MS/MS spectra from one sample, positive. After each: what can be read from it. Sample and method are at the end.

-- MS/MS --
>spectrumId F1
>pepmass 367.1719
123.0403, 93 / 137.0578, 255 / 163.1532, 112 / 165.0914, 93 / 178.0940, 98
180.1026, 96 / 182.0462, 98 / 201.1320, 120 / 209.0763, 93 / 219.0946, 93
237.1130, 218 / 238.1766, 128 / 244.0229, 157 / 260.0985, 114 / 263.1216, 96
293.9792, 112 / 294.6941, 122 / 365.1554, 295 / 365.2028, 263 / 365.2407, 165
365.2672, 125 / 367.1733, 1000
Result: Tentative composition C17H28NaO7+. This spectrum alone may not be enough to confirm it. Retention time: 767 s.

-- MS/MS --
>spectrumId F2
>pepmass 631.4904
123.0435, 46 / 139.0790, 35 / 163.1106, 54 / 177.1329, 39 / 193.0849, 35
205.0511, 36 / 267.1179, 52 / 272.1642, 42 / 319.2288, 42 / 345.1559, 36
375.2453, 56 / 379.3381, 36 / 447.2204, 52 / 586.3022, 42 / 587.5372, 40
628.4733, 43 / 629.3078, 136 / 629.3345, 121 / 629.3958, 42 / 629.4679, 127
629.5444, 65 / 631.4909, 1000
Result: Tentative composition C39H67O6+. This scan alone may not settle the call. Retention time: 765 s.

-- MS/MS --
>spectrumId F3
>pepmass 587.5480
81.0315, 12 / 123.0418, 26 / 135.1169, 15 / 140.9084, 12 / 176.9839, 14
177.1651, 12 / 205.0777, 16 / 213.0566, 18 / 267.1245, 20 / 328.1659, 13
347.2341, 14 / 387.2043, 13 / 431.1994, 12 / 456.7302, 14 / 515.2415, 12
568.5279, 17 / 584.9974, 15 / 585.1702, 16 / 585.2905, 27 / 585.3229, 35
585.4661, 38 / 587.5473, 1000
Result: Tentative composition C36H72N2NaO2+. This ion alone may not settle the call. Retention time: 764 s.

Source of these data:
Organism or sample type: Citrus sinensis
Instrument: maXis 4G
Preparation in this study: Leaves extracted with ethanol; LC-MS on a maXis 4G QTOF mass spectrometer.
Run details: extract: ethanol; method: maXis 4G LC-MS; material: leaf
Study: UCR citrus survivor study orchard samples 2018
